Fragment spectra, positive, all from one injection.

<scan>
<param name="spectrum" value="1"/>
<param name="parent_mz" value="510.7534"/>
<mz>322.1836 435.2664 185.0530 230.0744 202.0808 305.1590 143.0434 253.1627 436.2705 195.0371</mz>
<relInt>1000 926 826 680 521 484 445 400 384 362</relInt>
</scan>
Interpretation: Unknown. It comes off at 4.1 min.

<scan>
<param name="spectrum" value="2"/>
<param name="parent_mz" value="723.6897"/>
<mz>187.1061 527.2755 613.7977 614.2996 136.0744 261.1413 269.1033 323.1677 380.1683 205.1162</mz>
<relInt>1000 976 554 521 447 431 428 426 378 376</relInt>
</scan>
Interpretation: No annotation. It comes off at 4.1 min.

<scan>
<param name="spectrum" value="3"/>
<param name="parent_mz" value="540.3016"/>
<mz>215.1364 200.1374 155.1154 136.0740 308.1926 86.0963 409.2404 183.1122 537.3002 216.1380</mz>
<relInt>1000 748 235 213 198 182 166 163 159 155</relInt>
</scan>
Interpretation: Fragments with one fitting formula: 86.0963 C5H12N+. Often a marker: 86.0963 (leucine or isoleucine immonium); isomers are possible. It comes off at 4.1 min.

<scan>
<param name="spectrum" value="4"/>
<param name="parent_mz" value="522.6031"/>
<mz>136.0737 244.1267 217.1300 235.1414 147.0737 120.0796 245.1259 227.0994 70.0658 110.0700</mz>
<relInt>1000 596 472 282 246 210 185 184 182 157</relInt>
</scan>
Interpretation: Fragments with one fitting formula: 70.0658 C4H8N+. Often a marker: 70.0658 (proline immonium); isomers are possible. It comes off at 4.1 min.

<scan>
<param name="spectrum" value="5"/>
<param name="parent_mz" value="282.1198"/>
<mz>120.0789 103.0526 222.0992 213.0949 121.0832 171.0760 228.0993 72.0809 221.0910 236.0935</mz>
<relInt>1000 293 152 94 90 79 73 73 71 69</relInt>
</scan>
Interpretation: Mass differences fit C2H4O2 to 222.0992. Fragments with one fitting formula: 171.0760 C7H11N2O3+, 72.0809 C4H10N+. Formula candidates: C11H16N5O4+, score 0.15. It comes off at 4.2 min.

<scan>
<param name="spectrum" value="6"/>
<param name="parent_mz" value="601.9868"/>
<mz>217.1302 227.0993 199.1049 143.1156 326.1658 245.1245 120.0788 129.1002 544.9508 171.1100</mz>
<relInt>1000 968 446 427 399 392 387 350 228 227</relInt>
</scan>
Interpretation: Unknown. It comes off at 4.2 min.

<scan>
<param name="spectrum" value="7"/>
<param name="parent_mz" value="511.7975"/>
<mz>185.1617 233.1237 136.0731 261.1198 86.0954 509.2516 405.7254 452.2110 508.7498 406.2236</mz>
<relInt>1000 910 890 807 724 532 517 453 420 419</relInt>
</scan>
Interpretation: Fragments with one fitting formula: 86.0954 C5H12N+. Often a marker: 86.0954 (leucine or isoleucine immonium); isomers are possible. It comes off at 4.3 min.

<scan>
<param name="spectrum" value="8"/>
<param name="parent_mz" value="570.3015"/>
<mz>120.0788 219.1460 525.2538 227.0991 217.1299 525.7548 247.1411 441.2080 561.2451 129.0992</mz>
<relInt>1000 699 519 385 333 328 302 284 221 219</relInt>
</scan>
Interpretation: Not annotated. It comes off at 4.3 min.

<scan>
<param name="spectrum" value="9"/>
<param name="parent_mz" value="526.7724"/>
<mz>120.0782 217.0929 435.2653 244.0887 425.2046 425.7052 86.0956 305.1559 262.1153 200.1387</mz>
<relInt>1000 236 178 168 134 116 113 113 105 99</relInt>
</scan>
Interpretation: Fragments with one fitting formula: 86.0956 C5H12N+. It comes off at 4.3 min.

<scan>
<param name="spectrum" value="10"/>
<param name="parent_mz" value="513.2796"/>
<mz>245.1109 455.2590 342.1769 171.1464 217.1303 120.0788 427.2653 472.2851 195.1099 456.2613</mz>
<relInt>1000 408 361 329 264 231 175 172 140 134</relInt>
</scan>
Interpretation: Not annotated. It comes off at 4.3 min.

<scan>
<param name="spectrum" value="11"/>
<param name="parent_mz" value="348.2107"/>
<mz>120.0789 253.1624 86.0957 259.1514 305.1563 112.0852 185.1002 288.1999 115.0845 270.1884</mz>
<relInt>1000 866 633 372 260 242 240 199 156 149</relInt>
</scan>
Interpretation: Fragments with one fitting formula: 86.0957 C5H12N+. Often a marker: 86.0957 (leucine or isoleucine immonium); isomers are possible. It comes off at 4.3 min.

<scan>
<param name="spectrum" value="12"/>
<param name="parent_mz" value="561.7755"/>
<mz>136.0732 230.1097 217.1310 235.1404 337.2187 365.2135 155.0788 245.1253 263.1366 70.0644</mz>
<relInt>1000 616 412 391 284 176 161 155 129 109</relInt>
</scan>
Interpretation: Fragments with one fitting formula: 70.0644 C4H8N+. It comes off at 4.3 min.

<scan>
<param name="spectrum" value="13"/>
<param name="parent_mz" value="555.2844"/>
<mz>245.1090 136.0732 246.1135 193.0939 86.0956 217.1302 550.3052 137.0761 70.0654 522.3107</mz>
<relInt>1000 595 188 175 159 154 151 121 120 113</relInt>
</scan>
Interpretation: Fragments with one fitting formula: 86.0956 C5H12N+, 70.0654 C4H8N+. Often a marker: 86.0956 (leucine or isoleucine immonium); isomers are possible. It comes off at 4.4 min.

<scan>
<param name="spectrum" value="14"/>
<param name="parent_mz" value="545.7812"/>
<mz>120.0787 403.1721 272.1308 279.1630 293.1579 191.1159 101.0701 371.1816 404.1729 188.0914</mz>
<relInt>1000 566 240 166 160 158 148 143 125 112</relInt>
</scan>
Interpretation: Fragments with one fitting formula: 101.0701 C4H9N2O+. It comes off at 4.4 min.

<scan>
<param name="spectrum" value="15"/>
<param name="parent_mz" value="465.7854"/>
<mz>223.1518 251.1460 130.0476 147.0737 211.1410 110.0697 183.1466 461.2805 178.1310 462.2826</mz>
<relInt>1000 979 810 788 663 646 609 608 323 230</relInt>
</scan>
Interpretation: Unassigned. It comes off at 4.4 min.

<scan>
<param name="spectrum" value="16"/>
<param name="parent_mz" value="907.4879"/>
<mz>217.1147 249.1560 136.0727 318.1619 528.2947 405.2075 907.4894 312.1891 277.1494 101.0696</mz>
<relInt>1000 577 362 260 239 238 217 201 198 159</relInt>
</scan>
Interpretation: Unknown. It comes off at 4.4 min.

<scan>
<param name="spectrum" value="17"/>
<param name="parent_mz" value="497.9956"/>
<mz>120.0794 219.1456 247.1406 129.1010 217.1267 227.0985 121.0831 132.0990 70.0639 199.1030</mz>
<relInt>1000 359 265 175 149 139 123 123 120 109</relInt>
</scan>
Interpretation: No annotation. It comes off at 4.5 min.

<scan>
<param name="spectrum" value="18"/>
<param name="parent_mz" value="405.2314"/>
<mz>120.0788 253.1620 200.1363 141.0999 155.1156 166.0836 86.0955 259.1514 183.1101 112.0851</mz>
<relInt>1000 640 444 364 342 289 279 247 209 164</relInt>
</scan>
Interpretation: Fragments with one fitting formula: 86.0955 C5H12N+. Often a marker: 86.0955 (leucine or isoleucine immonium); isomers are possible. It comes off at 4.5 min.

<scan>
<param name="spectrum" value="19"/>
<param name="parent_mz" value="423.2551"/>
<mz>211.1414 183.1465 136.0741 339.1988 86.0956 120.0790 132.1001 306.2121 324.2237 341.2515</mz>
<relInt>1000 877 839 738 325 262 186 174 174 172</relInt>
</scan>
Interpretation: Fragments with one fitting formula: 86.0956 C5H12N+. Often a marker: 86.0956 (leucine or isoleucine immonium); isomers are possible. It comes off at 4.5 min.

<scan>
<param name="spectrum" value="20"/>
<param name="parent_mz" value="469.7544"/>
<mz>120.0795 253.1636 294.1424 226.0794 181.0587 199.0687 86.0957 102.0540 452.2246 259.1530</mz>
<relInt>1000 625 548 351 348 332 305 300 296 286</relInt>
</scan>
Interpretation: Fragments with one fitting formula: 102.0540 C4H8NO2+, 86.0957 C5H12N+. Often a marker: 86.0957 (leucine or isoleucine immonium); isomers are possible. It comes off at 4.6 min.

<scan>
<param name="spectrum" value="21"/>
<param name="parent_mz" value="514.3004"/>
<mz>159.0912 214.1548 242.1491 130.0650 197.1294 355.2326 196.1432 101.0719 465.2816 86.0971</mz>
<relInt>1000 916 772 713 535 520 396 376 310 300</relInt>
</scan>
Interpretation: Fragments with one fitting formula: 159.0912 C10H11N2+, 130.0650 C9H8N+, 86.0971 C5H12N+. Often a marker: 159.0912 (tryptophan immonium), 130.0650 (indole methylene), 86.0971 (leucine or isoleucine immonium); isomers are possible. It comes off at 4.7 min.

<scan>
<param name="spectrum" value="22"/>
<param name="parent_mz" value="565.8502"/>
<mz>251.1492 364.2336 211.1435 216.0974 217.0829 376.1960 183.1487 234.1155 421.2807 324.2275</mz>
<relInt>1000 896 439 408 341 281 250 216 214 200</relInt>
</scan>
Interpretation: No annotation. It comes off at 4.7 min.

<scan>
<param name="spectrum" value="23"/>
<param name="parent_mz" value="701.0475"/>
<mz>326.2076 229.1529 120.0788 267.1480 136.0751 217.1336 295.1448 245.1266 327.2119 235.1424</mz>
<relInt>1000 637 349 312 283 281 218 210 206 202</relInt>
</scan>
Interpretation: Unknown. It comes off at 4.7 min.

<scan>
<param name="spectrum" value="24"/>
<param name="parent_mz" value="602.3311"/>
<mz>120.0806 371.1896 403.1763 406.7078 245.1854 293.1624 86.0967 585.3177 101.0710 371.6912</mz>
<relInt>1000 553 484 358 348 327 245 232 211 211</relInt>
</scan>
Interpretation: Fragments with one fitting formula: 101.0710 C4H9N2O+, 86.0967 C5H12N+. Often a marker: 86.0967 (leucine or isoleucine immonium); isomers are possible. It comes off at 4.7 min.

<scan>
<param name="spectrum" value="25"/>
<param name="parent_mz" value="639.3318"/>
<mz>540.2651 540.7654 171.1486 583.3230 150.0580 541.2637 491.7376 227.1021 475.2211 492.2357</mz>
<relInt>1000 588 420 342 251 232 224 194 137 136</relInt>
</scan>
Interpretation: Unassigned. It comes off at 4.7 min.

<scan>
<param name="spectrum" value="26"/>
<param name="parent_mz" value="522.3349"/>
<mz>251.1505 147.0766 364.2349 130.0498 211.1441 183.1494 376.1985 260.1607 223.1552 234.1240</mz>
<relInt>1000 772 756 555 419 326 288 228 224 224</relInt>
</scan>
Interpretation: Fragments with one fitting formula: 130.0498 C5H8NO3+. It comes off at 4.7 min.

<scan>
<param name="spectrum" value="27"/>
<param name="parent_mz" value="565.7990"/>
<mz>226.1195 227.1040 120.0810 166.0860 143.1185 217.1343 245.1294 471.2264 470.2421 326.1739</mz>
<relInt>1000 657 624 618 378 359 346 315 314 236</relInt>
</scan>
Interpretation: Fragments with one fitting formula: 143.1185 C7H15N2O+. It comes off at 4.7 min.

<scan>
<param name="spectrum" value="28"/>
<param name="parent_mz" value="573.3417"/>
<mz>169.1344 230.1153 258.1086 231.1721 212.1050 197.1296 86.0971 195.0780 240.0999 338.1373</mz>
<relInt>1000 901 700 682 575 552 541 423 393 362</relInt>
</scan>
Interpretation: Fragments with one fitting formula: 169.1344 C9H17N2O+, 86.0971 C5H12N+. Often a marker: 86.0971 (leucine or isoleucine immonium); isomers are possible. It comes off at 4.8 min.

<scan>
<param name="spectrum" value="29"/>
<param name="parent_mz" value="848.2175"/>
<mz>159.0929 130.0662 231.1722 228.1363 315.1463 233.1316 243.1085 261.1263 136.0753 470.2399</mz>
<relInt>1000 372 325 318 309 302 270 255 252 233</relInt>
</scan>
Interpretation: No annotation. It comes off at 4.8 min.

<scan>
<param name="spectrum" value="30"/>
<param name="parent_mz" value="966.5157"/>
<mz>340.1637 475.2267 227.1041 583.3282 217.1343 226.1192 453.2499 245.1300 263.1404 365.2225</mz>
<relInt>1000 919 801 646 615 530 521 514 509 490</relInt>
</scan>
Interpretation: No confident match or formula. It comes off at 5.4 min.

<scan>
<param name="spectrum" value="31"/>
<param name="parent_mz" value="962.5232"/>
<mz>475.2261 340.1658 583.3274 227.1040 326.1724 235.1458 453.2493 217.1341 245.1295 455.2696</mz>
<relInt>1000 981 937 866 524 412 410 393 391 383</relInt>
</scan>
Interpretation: Unassigned. It comes off at 5.4 min.

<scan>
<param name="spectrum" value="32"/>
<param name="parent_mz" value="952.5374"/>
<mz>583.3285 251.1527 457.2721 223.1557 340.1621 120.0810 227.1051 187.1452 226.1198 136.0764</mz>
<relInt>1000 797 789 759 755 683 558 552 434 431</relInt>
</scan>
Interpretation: Fragments with one fitting formula: 136.0764 C8H10NO+. Often a marker: 136.0764 (tyrosine immonium); isomers are possible. It comes off at 5.5 min.

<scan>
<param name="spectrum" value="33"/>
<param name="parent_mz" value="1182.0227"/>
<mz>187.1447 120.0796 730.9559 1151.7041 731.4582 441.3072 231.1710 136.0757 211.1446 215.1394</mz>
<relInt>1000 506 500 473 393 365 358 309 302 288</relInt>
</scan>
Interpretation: Unassigned. It comes off at 5.5 min.

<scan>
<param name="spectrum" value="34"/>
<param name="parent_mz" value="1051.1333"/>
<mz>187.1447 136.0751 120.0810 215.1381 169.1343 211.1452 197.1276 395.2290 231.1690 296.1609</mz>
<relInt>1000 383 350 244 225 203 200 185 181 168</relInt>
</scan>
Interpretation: Fragments with one fitting formula: 169.1343 C9H17N2O+. It comes off at 5.7 min.

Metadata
Source given for the study: food fermentation metagenome
Mass spectrometer: maXis
Preparation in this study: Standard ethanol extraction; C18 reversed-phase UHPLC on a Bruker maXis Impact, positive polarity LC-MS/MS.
Sample: material: washed cheese; extract: ethanol; food category: Cheese_cow_soft_not_bloomy; method: C18 RP-UHPLC, positive, maXis Impact
Data set: GFOP - Food - Plate7 cheese
Tags: Global FoodOmics Food cheese untargeted
